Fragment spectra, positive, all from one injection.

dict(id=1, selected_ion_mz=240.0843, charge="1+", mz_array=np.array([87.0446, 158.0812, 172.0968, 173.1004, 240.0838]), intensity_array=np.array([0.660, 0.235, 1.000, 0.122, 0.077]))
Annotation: Likely formula C9H15NO5 ([M+Na]+, ion C9H15NNaO5+). Class: Carboxylic acids and derivatives. Another ion of the same compound would help confirm this. tR 409 s.
Peak formulas, by exact mass: m/z 240.0838 precursor; m/z 172.0968 C8H14NO3+ (loss of CHNaO2); m/z 158.0812 C7H12NO3+ (loss of C2H3NaO2); m/z 87.0446 C4H7O2+

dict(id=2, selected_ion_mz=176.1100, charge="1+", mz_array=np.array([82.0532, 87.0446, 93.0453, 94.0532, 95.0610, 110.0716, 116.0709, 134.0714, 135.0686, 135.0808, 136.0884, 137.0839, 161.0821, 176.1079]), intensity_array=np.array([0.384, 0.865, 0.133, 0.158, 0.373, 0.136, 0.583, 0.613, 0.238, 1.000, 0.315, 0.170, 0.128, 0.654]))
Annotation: Best ion formula, uncertain: C11H14NO+. tR 419 s.

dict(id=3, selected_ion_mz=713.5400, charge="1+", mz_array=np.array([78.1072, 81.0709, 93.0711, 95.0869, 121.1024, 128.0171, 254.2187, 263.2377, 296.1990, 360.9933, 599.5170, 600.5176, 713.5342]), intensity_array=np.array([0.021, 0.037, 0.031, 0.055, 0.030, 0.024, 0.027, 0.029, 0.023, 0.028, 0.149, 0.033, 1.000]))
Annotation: Low-mass fragments fit 121.1024 C9H13+, 81.0709 C6H9+. tR 415 s.

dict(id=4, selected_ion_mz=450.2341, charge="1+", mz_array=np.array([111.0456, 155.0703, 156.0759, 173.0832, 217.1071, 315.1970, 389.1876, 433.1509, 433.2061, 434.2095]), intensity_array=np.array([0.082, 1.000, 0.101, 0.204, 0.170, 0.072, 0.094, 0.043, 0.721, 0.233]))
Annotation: Best ion formula, uncertain: C20H36NO10+. Another ion of the same compound would help confirm this. tR 404 s.
Peak formulas, by exact mass: m/z 217.1071 C10H17O5+; m/z 173.0832 C11H11NO+•; m/z 155.0703 C8H11O3+

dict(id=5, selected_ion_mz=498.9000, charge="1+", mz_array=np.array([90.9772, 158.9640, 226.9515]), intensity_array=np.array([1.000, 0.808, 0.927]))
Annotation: Reads as salt cluster ion (C7H3O10F6Na6+). tR 420 s.

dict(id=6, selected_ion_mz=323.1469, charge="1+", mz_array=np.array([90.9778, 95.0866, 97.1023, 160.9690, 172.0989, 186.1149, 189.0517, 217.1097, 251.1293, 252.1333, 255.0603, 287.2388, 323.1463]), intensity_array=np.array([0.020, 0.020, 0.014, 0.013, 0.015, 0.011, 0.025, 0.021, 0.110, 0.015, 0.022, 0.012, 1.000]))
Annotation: Best ion formula, uncertain: C15H24NaO6+. A better scan would help confirm this. tR 406 s.

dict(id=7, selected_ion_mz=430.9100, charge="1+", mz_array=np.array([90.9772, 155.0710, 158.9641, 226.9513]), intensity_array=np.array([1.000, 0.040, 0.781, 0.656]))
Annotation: Reads as inorganic or metal-containing ion. tR 415 s.

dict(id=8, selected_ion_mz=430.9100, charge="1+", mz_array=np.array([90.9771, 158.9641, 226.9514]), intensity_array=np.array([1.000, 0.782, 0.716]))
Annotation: Reads as inorganic or metal-containing ion. tR 422 s.

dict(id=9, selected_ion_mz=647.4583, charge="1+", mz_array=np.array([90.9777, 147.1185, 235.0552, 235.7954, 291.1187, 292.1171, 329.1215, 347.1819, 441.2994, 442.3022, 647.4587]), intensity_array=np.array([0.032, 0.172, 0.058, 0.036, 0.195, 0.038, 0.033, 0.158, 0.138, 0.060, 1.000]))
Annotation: Likely formula C42H63O3P ([M+H]+, ion C42H64O3P+). Class: Benzene and substituted derivatives. A better scan would help confirm this. tR 417 s.
Structure candidates for C42H63O3P [M+H]+, most likely first: Irgafos 168, CC(C)(C)c1ccc(OP(Oc2ccc(C(C)(C)C)cc2C(C)(C)C)Oc2ccc(C(C)(C)C)cc2C(C)(C)C)c(C(C)(C)C)c1, p=24%; tris(3,5-ditert-butylphenyl) phosphite, CC(C)(C)c1cc(OP(Oc2cc(C(C)(C)C)cc(C(C)(C)C)c2)Oc2cc(C(C)(C)C)cc(C(C)(C)C)c2)cc(C(C)(C)C)c1, p=5%; something else, p=71%
Peak formulas, by exact mass: m/z 647.4587 precursor; m/z 347.1819 C27H23+; m/z 291.1187 C23H15+

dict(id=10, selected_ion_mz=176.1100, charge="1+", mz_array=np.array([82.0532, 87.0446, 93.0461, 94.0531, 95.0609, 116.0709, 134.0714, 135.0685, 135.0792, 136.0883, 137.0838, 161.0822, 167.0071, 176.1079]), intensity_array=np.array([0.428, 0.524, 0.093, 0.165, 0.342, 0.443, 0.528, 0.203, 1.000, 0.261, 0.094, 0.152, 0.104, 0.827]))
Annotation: Likely formula C11H13NO ([M+H]+, ion C11H14NO+). tR 407 s.

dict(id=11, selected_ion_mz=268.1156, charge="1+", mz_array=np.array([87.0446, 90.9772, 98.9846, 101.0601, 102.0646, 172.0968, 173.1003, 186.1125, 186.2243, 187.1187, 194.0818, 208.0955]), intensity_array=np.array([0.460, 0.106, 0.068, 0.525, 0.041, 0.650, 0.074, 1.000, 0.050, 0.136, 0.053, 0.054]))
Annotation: Likely formula C11H19NO5 ([M+Na]+, ion C11H19NNaO5+). Class: Carboxylic acids and derivatives. Another ion of the same compound would help confirm this. tR 412 s.
Peak formulas, by exact mass: m/z 208.0955 C9H15NNaO3+ (loss of C2H4O2); m/z 194.0818 C10H12NO3+ (loss of CH7NaO2); m/z 186.1125 C9H16NO3+ (loss of C2H3NaO2); m/z 172.0968 C8H14NO3+ (loss of C3H5NaO2); m/z 101.0601 C5H9O2+; m/z 87.0446 C4H7O2+

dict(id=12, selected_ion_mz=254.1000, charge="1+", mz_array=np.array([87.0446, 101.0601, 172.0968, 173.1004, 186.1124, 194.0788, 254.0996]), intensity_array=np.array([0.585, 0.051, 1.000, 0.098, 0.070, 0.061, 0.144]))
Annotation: [M+Na]+ of C10H17NO5; best candidate, uncertain: 2-[acetyl(2-acetyloxyethyl)amino]ethyl acetate, CC(=O)OCCN(CCOC(C)=O)C(C)=O. Class: Carboxylic acids and derivatives. tR 422 s.
Structure candidates for C10H17NO5 [M+Na]+, most likely first: 2-[acetyl(2-acetyloxyethyl)amino]ethyl acetate, CC(=O)OCCN(CCOC(C)=O)C(C)=O, p=65%; something else, p=35%
Peak formulas, by exact mass: m/z 254.0996 precursor; m/z 194.0788 C8H13NNaO3+ (loss of C2H4O2); m/z 186.1124 C9H16NO3+ (loss of CHNaO2); m/z 172.0968 C8H14NO3+ (loss of C2H3NaO2); m/z 101.0601 C5H9O2+; m/z 87.0446 C4H7O2+

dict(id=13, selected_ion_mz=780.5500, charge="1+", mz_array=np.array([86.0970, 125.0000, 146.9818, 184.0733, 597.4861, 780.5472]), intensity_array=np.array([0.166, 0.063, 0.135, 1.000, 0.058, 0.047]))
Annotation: Probably PC 36:5, C44H78NO8P, as [M+H]+. tR 404 s.
Peak formulas, by exact mass: m/z 597.4861 C32H70O7P+; m/z 184.0733 C5H15NO4P+; m/z 125.0000 C2H6O4P+; m/z 86.0970 C5H12N+

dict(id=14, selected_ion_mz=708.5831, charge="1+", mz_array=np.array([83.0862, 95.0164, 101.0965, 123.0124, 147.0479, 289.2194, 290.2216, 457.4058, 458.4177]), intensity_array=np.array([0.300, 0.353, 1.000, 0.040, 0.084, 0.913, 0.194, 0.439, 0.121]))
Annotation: Low-mass fragments fit 101.0965 C6H13O+, 83.0862 C6H11+. tR 418 s.

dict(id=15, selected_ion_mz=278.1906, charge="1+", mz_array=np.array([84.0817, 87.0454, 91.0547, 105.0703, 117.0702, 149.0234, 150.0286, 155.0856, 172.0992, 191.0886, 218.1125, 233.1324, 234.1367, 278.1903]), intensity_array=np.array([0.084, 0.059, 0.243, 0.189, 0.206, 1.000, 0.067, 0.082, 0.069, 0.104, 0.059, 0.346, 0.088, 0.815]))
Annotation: The ion is C20H24N+. tR 407 s.

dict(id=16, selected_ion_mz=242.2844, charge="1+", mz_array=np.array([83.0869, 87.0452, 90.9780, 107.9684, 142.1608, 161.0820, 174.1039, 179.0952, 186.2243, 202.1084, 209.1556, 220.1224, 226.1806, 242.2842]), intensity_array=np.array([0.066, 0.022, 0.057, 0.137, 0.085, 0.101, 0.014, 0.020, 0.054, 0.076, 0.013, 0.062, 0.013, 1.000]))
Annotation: Best ion formula, uncertain: C16H36N+. tR 418 s.

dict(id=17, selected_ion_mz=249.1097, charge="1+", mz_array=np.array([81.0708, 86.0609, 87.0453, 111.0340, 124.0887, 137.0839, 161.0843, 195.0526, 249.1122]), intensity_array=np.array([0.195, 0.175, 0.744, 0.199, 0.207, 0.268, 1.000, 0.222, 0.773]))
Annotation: Low-mass fragments fit 86.0609 C4H8NO+, 81.0708 C6H9+. tR 418 s.

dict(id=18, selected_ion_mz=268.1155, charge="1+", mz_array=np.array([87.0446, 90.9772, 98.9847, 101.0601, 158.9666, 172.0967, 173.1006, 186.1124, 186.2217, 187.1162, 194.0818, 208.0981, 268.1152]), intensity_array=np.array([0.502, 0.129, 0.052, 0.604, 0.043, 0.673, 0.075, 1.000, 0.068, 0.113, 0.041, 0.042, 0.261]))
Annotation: Likely formula C11H19NO5 ([M+Na]+, ion C11H19NNaO5+). Class: Carboxylic acids and derivatives. Another ion of the same compound would help confirm this. tR 405 s.
Peak formulas, by exact mass: m/z 268.1152 precursor; m/z 208.0981 C11H14NO3+ (loss of H5NaO2); m/z 194.0818 C10H12NO3+ (loss of CH7NaO2); m/z 186.1124 C9H16NO3+ (loss of C2H3NaO2); m/z 172.0967 C8H14NO3+ (loss of C3H5NaO2); m/z 101.0601 C5H9O2+; m/z 87.0446 C4H7O2+

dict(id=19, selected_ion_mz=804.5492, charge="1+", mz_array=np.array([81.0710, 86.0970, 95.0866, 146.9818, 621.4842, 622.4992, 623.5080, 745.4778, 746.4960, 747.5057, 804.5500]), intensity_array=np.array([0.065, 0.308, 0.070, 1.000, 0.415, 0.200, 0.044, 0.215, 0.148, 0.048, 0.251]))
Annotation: A weak lead: PC 36:4, C44H80NO8P, [M+Na]+. tR 421 s.
Peak formulas, by exact mass: m/z 804.5500 precursor; m/z 745.4778 C41H71NaO8P+ (loss of C3H9N); m/z 623.5080 C41H67O4+; m/z 146.9818 C2H5NaO4P+; m/z 95.0866 C7H11+; m/z 86.0970 C5H12N+; m/z 81.0710 C6H9+

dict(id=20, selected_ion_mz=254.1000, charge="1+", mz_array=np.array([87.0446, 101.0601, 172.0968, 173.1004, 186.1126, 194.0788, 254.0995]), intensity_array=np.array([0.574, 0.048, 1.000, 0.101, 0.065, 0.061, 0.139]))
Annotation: [M+Na]+ of C10H17NO5; best candidate, uncertain: 2-[acetyl(2-acetyloxyethyl)amino]ethyl acetate, CC(=O)OCCN(CCOC(C)=O)C(C)=O. Class: Carboxylic acids and derivatives. tR 416 s.
Structure candidates for C10H17NO5 [M+Na]+, most likely first: 2-[acetyl(2-acetyloxyethyl)amino]ethyl acetate, CC(=O)OCCN(CCOC(C)=O)C(C)=O, p=65%; something else, p=35%
Peak formulas, by exact mass: m/z 254.0995 precursor; m/z 194.0788 C8H13NNaO3+ (loss of C2H4O2); m/z 186.1126 C9H16NO3+ (loss of CHNaO2); m/z 172.0968 C8H14NO3+ (loss of C2H3NaO2); m/z 101.0601 C5H9O2+; m/z 87.0446 C4H7O2+

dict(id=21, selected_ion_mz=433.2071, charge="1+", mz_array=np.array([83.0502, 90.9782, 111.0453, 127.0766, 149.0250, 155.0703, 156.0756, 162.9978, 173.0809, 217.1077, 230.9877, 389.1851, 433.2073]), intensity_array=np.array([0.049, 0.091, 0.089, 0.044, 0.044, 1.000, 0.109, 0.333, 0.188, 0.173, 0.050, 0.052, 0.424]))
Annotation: Best ion formula, uncertain: C20H33O10+. Another ion of the same compound would help confirm this. tR 406 s.
Peak formulas, by exact mass: m/z 433.2073 precursor; m/z 217.1077 C10H17O5+; m/z 173.0809 C8H13O4+; m/z 155.0703 C8H11O3+; m/z 127.0766 C7H11O2+; m/z 111.0453 C6H7O2+; m/z 83.0502 C5H7O+

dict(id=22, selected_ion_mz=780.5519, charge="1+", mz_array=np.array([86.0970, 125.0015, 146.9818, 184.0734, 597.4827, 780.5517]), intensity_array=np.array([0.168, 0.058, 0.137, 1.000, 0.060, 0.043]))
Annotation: Probably PC 36:5, C44H78NO8P, as [M+H]+. tR 410 s.
Peak formulas, by exact mass: m/z 780.5517 precursor; m/z 184.0734 C5H15NO4P+; m/z 86.0970 C5H12N+

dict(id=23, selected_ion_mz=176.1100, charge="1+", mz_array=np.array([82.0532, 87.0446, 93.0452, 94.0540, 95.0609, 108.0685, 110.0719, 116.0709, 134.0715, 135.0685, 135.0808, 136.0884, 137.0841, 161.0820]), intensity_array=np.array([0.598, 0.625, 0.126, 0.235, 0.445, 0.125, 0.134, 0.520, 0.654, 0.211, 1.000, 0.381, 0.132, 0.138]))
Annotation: Not annotated. tR 413 s.

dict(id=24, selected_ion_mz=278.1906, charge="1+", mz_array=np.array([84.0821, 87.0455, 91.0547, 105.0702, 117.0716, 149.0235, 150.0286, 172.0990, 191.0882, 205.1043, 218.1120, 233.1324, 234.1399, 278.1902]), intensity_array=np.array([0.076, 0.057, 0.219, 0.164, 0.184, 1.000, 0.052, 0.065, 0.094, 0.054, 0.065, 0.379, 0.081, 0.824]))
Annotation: The ion is C20H24N+. tR 413 s.

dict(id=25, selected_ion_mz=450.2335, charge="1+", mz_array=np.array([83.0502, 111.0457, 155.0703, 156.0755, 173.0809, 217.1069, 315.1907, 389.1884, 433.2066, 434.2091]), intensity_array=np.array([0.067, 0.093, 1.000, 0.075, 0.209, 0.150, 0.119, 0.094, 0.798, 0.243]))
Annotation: Likely 1,4,7,14,17,20-hexaoxacyclohexacosane-8,13,21,26-tetrone, O=C1CCCCC(=O)OCCOCCOC(=O)CCCCC(=O)OCCOCCO1 (C20H32O10, [M+NH4]+). Class: Carboxylic acids and derivatives. tR 417 s.
Structure candidates for C20H32O10 [M+NH4]+, most likely first: 1,4,7,14,17,20-hexaoxacyclohexacosane-8,13,21,26-tetrone, O=C1CCCCC(=O)OCCOCCOC(=O)CCCCC(=O)OCCOCCO1, p=73%; something else, p=27%
Peak formulas, by exact mass: m/z 433.2066 C20H33O10+ (loss of NH3); m/z 217.1069 C10H17O5+; m/z 173.0809 C8H13O4+; m/z 155.0703 C8H11O3+; m/z 83.0502 C5H7O+

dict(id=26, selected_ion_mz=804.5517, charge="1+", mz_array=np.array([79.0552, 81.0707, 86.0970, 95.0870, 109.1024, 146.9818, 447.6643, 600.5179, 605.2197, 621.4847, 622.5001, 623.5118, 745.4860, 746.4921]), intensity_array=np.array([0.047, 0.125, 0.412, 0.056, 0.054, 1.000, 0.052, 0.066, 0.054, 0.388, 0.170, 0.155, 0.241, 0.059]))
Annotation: A weak lead: PC 36:4, C44H80NO8P, [M+Na]+. tR 407 s.
Peak formulas, by exact mass: m/z 600.5179 C42H66NO+; m/z 146.9818 C2H5NaO4P+; m/z 109.1024 C8H13+; m/z 86.0970 C5H12N+; m/z 81.0707 C6H9+; m/z 79.0552 C6H7+

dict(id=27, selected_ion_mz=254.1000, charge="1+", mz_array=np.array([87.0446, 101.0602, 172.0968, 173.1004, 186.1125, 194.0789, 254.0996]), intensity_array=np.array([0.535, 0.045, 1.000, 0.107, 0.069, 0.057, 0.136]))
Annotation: [M+Na]+ of C10H17NO5; best candidate, uncertain: 2-[acetyl(2-acetyloxyethyl)amino]ethyl acetate, CC(=O)OCCN(CCOC(C)=O)C(C)=O. Class: Carboxylic acids and derivatives. tR 410 s.
Structure candidates for C10H17NO5 [M+Na]+, most likely first: 2-[acetyl(2-acetyloxyethyl)amino]ethyl acetate, CC(=O)OCCN(CCOC(C)=O)C(C)=O, p=65%; something else, p=35%
Peak formulas, by exact mass: m/z 254.0996 precursor; m/z 194.0789 C8H13NNaO3+ (loss of C2H4O2); m/z 186.1125 C9H16NO3+ (loss of CHNaO2); m/z 172.0968 C8H14NO3+ (loss of C2H3NaO2); m/z 101.0602 C5H9O2+; m/z 87.0446 C4H7O2+

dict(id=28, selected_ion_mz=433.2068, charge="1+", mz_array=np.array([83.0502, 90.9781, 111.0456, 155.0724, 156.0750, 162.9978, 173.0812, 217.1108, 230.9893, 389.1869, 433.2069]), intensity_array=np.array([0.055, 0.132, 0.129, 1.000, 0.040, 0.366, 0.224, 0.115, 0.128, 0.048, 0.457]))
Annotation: The ion is C20H33O10+. A better scan would help confirm this. Some main peaks are unassigned, so the spectrum may be mixed. tR 419 s.

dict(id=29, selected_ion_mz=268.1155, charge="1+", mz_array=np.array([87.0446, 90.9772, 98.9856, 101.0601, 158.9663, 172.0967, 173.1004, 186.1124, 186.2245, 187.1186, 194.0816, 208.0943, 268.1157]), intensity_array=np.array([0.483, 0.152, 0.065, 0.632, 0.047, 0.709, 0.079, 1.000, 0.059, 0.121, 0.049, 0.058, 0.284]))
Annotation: Likely formula C11H19NO5 ([M+Na]+, ion C11H19NNaO5+). Class: Carboxylic acids and derivatives. Another ion of the same compound would help confirm this. tR 418 s.
Peak formulas, by exact mass: m/z 268.1157 precursor; m/z 208.0943 C9H15NNaO3+ (loss of C2H4O2); m/z 194.0816 C10H12NO3+ (loss of CH7NaO2); m/z 186.1124 C9H16NO3+ (loss of C2H3NaO2); m/z 172.0967 C8H14NO3+ (loss of C3H5NaO2); m/z 101.0601 C5H9O2+; m/z 87.0446 C4H7O2+

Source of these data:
Acquired on: Q-Exactive
Method: Q-Exactive LC-MS/MS
Run type: pooled QC
Dataset: 3D-Maize I
Tags: Maize, Metabolomics, LC-MS/MS
